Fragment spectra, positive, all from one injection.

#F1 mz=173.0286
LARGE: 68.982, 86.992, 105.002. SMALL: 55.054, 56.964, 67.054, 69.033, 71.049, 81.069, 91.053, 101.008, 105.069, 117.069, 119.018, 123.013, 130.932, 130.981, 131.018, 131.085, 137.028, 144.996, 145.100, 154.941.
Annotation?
Reads as magnesium adduct ion (MgC5H9O5+). Estimated probability 0.55. RT 3.0 min.

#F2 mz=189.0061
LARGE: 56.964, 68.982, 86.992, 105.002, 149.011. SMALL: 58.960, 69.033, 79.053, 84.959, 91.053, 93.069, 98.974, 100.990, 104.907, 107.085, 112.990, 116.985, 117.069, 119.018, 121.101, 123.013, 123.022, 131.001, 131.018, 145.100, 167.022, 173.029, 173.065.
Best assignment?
Reads as calcium adduct ion (CaC5H9O5+). This scan alone may not settle the call. Estimated probability 0.95. RT 3.0 min.

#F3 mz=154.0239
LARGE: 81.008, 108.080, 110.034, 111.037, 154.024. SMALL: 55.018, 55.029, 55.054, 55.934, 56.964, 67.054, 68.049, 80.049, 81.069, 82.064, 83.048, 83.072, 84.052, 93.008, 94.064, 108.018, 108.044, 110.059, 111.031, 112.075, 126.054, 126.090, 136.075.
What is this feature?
Tentative composition C5H4N3O3+. RT 3.0 min.

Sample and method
Organism or sample type: Homo sapiens
MS platform: Orbitrap Fusion Lumos
Preparation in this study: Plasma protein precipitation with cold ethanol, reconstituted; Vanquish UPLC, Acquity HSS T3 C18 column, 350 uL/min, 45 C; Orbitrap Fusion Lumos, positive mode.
Group: suite 1 material A
Material: plasma (NIST RM 8231 suite)
Method: C18 HSS T3, positive mode
Extract: cold ethanol protein precipitation
Title: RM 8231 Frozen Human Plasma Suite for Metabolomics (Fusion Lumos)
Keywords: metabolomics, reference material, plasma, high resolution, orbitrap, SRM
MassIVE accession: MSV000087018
